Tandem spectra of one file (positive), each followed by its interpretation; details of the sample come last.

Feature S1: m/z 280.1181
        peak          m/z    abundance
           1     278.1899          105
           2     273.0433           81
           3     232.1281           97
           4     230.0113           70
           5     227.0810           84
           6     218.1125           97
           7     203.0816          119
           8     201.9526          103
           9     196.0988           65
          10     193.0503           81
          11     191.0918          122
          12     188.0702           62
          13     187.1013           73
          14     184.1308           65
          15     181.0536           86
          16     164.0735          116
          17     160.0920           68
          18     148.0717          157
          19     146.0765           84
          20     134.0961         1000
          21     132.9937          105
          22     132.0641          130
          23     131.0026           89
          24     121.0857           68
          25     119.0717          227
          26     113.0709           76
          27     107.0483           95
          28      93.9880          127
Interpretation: Tentative composition C14H18NO5+. tR 0.8 min.
Assigned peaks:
193.0503 = C10H9O4+ (C4H9NO lost)
191.0918 = C8H15O5+ (C6H3N lost)
188.0702 = C11H10NO2+ (C3H8O3 lost)
134.0961 = C9H12N+ (C5H6O5 lost)
121.0857 = C5H13O3+ (C9H5NO2 lost)
119.0717 = C8H9N+•
107.0483 = C7H7O+ (C7H11NO4 lost)

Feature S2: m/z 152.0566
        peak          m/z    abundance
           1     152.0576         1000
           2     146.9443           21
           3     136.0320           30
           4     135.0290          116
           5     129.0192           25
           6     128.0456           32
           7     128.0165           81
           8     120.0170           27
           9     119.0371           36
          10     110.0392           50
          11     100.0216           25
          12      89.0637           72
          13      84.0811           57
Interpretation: Composition C5H6N5O+; not identified further. tR 0.5 min.

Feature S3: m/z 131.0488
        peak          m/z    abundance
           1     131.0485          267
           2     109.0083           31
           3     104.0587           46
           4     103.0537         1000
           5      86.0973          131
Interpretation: Neutral losses: CO to 103.0537. Low-mass fragments fit 103.0537 C8H7+. tR 0.7 min.

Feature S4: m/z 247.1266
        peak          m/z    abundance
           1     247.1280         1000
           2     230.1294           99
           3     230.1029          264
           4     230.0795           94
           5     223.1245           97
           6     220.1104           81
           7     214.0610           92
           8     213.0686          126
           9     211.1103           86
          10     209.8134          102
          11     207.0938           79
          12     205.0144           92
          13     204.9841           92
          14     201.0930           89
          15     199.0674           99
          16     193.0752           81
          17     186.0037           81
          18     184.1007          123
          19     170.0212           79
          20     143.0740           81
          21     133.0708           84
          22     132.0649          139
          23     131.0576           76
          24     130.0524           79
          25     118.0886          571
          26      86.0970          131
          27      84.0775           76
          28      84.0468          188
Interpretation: Low-mass fragments fit 132.0649 C5H10NO3+, 86.0970 C5H12N+. Commonly read as 86.0970 (leucine or isoleucine immonium), though other structures fit. tR 0.6 min.

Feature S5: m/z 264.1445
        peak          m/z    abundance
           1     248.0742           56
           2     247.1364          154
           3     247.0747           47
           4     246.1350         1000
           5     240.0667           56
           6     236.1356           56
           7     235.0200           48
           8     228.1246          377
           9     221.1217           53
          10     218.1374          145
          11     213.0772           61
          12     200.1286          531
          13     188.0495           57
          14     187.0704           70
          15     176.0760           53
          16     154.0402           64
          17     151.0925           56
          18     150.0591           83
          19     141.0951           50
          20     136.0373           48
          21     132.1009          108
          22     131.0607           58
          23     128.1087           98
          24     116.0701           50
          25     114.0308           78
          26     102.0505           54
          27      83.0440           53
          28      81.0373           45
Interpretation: Composition C11H22NO6+; not identified further. This scan alone may not settle the call. tR 0.5 min.

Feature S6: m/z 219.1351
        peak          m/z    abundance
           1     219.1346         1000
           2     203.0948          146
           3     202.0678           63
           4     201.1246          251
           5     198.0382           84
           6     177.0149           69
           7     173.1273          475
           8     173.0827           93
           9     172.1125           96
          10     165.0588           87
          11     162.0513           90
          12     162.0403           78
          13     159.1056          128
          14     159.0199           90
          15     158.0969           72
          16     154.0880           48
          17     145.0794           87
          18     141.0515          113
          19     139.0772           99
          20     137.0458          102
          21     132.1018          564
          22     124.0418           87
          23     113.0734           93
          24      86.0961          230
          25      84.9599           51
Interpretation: Tentative composition C9H19N2O4+. tR 0.7 min.

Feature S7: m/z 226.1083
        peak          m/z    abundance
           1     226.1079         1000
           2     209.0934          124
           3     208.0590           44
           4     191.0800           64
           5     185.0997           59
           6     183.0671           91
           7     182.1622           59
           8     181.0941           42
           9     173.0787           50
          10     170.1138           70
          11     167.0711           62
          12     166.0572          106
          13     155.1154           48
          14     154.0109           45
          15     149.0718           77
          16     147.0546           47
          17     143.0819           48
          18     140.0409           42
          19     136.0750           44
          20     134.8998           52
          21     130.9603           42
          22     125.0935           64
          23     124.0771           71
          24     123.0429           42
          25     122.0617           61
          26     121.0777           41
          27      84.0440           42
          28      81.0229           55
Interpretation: Tentative composition C11H16NO4+. This scan alone may not settle the call. tR 0.5 min.

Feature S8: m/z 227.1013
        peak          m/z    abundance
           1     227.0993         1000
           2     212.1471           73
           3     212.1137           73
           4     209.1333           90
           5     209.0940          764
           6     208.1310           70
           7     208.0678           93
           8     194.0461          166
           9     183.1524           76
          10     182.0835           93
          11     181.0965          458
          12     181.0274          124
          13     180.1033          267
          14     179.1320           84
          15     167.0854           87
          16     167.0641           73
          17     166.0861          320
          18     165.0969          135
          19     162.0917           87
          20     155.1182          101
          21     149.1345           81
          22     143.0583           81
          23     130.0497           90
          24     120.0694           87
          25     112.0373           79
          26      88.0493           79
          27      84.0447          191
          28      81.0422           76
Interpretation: Neutral losses: CH2O2 to 181.0965. Low-mass fragments fit 155.1182 C8H15N2O+, 130.0497 C5H8NO3+, 84.0447 C4H6NO+. Commonly read as 84.0447 (glutamate or glutamine fragment), though other structures fit. tR 0.7 min.

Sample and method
Source: Homo sapiens
MS platform: maXis
Preparation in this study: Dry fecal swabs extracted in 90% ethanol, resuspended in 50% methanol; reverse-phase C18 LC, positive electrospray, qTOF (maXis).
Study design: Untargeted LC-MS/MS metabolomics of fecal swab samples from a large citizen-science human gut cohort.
Material: feces
Clinical group: unhealthy (not otherwise specified)
Extract: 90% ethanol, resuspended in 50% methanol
Data set: AmericanGut3K dataset
